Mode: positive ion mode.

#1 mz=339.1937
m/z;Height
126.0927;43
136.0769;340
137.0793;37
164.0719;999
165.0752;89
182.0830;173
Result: Low-mass fragments fit 136.0769 C8H10NO+. Ranked ion formulas (unconfirmed): C17H27N2O5+, score 0.13. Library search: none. tR 3.6 min.

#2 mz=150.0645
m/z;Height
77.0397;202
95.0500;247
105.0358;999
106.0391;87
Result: No formula scored well. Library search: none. tR 3.7 min.

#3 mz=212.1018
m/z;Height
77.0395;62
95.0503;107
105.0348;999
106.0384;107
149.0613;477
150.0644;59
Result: No formula scored well. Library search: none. tR 3.7 min.

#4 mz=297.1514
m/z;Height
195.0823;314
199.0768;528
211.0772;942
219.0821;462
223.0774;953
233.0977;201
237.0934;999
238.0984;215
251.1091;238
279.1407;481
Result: Likely metal adduct ion. tR 3.7 min.

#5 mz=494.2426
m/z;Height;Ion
151.0404;216;C8H7O3+
211.0775;203;
223.0773;234;C15H11O2+
237.0930;288;C16H13O2+
251.1082;134;C17H15O2+
261.1305;127;
279.1407;999;
280.1442;241;
297.1510;982;C19H21O3+ (C6H15NO6 lost)
298.1546;215;
Result: C25H36NO9+; most likely C25H32O9 as [M+NH4]+. No structure assigned. tR 3.8 min.

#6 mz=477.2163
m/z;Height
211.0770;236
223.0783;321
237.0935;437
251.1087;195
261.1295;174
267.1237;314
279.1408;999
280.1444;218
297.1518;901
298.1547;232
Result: Ion formula probably C25H33O9+. This spectrum alone may not be enough to confirm it. tR 3.8 min.

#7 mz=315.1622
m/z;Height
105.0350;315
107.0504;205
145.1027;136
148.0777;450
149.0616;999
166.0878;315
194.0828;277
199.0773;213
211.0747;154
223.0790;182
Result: Ion formula probably C19H23O4+. This scan alone may not settle the call. Some main peaks are unassigned, so the spectrum may be mixed. tR 3.8 min.

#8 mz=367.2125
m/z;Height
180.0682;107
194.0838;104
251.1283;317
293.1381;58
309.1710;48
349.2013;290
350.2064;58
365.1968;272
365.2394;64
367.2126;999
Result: Ion formula probably C18H32NaO6+. This scan alone may not settle the call. tR 3.8 min.

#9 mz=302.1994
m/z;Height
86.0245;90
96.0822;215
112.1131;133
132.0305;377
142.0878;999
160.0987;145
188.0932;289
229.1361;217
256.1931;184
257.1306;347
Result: Composition C15H28NO5+; not identified further. This scan alone may not settle the call. Some main peaks are unassigned, so the spectrum may be mixed. tR 3.8 min.

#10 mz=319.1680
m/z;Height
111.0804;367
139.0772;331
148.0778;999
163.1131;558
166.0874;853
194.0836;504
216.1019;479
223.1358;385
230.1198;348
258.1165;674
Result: Ion formula probably C17H23N2O4+. This scan alone may not settle the call. tR 3.8 min.

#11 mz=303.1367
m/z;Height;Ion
86.0249;226;C3H4NO2+
132.0304;644;C4H6NO4+ (C12H13N lost)
142.0871;517;C7H12NO2+ (C9H7NO2 lost)
165.0562;457;C9H9O3+ (C7H10N2O lost)
207.1041;485;C15H13N+•
228.0904;185;C13H12N2O2+•
229.1360;512;
243.1149;334;C14H15N2O2+ (C2H4O2 lost)
257.1310;999;
285.1250;227;C16H17N2O3+ (H2O lost)
Result: C16H19N2O4+; most likely C16H18N2O4 as [M+H]+. No structure assigned. This scan alone may not settle the call. tR 3.9 min.

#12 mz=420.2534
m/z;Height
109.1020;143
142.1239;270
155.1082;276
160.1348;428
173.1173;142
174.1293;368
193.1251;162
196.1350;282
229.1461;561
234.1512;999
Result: Ion formula probably C22H34N3O5+. This scan alone may not settle the call. tR 3.9 min.

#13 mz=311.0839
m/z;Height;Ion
92.0504;237;C6H6N+ (*c1ccc(N)cc1)
108.0453;398;C6H6NO+
154.0625;125;C6H8N3O2+ (*Nc1cc(OC)nc(OC)n1)
155.0700;80;C8H11O3+ (C4H4N4OS lost)
156.0132;401;
156.0785;999;
173.0600;83;
218.0253;71;
245.1057;123;
311.0833;165;C12H15N4O4S+ (precursor)
Result: Likely Sulfadimethoxine, COc1cc(NS(=O)(=O)c2ccc(N)cc2)nc(OC)n1 (C12H14N4O4S, [M+H]+). Class: Benzene and substituted derivatives. tR 3.9 min.
Structure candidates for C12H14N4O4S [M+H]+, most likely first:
Sulfadimethoxine, COc1cc(NS(=O)(=O)c2ccc(N)cc2)nc(OC)n1 (0.79)
sulphamoprine, COc1cc(OC)nc(NS(=O)(=O)c2ccc(N)cc2)n1 (0.09)
Sulfadoxine, COc1ncnc(NS(=O)(=O)c2ccc(N)cc2)c1OC (0.05)
none of these (0.07)

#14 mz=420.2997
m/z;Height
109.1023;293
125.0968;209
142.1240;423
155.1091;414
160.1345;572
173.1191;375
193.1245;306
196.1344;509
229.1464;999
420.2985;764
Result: Low-mass fragments fit 160.1345 C8H18NO2+, 142.1240 C8H16NO+, 125.0968 C8H13O+, 109.1023 C8H13+. No formula scored well. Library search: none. tR 3.9 min.

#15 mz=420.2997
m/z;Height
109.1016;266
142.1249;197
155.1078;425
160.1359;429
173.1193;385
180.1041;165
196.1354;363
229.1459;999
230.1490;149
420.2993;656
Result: Low-mass fragments fit 155.1078 C9H15O2+, 109.1016 C8H13+. No formula scored well. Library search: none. tR 3.9 min.

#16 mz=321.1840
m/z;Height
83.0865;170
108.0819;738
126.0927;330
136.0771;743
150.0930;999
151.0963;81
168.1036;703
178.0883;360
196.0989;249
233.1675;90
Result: Ion formula probably C17H25N2O4+. This scan alone may not settle the call. tR 3.9 min.

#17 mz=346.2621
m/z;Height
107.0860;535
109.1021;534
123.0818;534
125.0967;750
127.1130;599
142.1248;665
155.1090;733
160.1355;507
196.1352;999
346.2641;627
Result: Low-mass fragments fit 127.1130 C8H15O+, 123.0818 C8H11O+, 109.1021 C8H13+, 107.0860 C8H11+. No formula scored well. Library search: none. tR 3.9 min.

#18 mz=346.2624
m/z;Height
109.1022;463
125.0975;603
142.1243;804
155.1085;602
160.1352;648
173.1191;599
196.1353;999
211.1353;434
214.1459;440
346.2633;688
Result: Low-mass fragments fit 125.0975 C8H13O+, 109.1022 C8H13+. No formula scored well. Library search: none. tR 4.0 min.

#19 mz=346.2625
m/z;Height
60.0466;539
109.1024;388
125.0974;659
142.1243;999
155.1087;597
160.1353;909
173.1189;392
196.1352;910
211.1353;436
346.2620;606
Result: Low-mass fragments fit 125.0974 C8H13O+, 109.1024 C8H13+. No formula scored well. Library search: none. tR 4.0 min.

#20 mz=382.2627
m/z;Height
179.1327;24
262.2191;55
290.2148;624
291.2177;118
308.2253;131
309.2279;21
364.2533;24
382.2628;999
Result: Ranked ion formulas (unconfirmed): C18H40NO5S+, score 0.32. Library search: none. tR 4.0 min.

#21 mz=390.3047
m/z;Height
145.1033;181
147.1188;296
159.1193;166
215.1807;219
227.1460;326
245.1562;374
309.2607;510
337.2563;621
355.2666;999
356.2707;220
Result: Precursor loses H2O + NH3 to 355.2666. Ranked ion formulas (unconfirmed): C21H44NO3S+, score 0.24. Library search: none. tR 4.1 min.

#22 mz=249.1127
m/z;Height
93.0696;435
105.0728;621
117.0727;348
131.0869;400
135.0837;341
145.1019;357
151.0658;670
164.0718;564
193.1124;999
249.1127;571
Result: Low-mass fragments fit 145.1019 C11H13+, 131.0869 C10H11+, 93.0696 C7H9+. No formula scored well. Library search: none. tR 4.1 min.

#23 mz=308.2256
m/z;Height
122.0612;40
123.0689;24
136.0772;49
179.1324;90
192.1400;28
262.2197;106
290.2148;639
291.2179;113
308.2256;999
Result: Precursor loses H2O to 290.2148, CH2O2 to 262.2197. No formula scored well. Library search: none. tR 4.2 min.

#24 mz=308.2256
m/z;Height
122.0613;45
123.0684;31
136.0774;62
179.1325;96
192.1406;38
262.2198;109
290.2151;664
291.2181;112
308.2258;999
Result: Precursor loses H2O to 290.2151, CH2O2 to 262.2198. Ranked ion formulas (unconfirmed): C15H34NO3S+, score 0.14. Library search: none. tR 4.2 min.

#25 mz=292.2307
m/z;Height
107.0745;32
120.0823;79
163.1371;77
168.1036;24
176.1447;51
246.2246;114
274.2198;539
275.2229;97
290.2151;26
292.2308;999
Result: Precursor loses H2O to 274.2198, CH2O2 to 246.2246. Ranked ion formulas (unconfirmed): C15H34NO2S+, score 0.09. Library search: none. tR 4.2 min.

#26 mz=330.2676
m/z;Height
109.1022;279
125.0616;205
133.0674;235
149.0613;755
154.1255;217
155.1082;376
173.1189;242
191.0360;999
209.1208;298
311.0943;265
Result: Low-mass fragments fit 109.1022 C8H13+. No formula scored well. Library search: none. tR 4.2 min.

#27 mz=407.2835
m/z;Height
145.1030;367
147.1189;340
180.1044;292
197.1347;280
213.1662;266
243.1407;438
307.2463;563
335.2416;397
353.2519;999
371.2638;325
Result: Precursor loses 2 H2O to 371.2638, 3 H2O to 353.2519. No formula scored well. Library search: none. tR 4.4 min.

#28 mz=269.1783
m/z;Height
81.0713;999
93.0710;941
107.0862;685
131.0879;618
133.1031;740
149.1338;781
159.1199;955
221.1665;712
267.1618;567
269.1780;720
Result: Low-mass fragments fit 149.1338 C11H17+, 107.0862 C8H11+, 93.0710 C7H9+. No formula scored well. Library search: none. tR 4.4 min.

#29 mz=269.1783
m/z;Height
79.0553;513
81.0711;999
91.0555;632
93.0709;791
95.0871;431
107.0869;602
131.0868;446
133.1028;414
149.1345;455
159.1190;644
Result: Low-mass fragments fit 93.0709 C7H9+, 91.0555 C7H7+, 81.0711 C6H9+, 79.0553 C6H7+. No formula scored well. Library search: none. tR 4.4 min.

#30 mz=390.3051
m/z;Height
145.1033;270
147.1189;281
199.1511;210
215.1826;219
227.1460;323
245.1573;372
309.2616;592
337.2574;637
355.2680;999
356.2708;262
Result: Precursor loses H2O + NH3 to 355.2680. Ranked ion formulas (unconfirmed): C21H44NO3S+, score 0.75. Top candidate: [M+H]+ of C21H43NO3S. Under C21H44NO3S+: fragments: 355.2680 C21H39O2S+, 337.2574 C21H37OS+, 309.2616 C20H37S+, 245.1573 C13H25O2S+, 215.1826 C13H27S+, 199.1511 C12H23S+. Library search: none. tR 4.4 min.

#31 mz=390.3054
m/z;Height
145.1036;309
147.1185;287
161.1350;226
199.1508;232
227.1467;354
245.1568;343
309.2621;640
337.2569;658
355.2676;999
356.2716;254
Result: Precursor loses H2O + NH3 to 355.2676. Ranked ion formulas (unconfirmed): C21H44NO3S+, score 0.55. Top candidate: [M+H]+ of C21H43NO3S. Under C21H44NO3S+: fragments: 355.2676 C21H39O2S+, 337.2569 C21H37OS+, 309.2621 C20H37S+, 245.1568 C13H25O2S+, 199.1508 C12H23S+. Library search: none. tR 4.5 min.

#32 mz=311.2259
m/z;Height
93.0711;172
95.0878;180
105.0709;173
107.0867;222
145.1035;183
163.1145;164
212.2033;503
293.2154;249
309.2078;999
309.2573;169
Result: Precursor loses H2O to 293.2154. Low-mass fragments fit 107.0867 C8H11+, 105.0709 C8H9+, 93.0711 C7H9+. No formula scored well. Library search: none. tR 4.5 min.

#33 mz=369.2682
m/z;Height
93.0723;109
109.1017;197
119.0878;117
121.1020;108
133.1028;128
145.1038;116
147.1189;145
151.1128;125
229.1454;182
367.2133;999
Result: Low-mass fragments fit 151.1128 C10H15O+, 121.1020 C9H13+, 109.1017 C8H13+. No formula scored well. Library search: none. tR 4.5 min.

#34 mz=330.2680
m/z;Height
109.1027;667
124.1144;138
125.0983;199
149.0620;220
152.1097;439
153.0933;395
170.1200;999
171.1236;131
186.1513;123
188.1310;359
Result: No formula scored well. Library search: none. tR 4.5 min.

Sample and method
Organism or sample type: Homo sapiens
Instrument: impact
Sample: material: feces; clinical group: healthy; method: C18 reverse phase, positive ESI, Bruker Maxis Impact; extract: methanol-water (1:1)
Data set: SEED Grants - - Fecal
Repository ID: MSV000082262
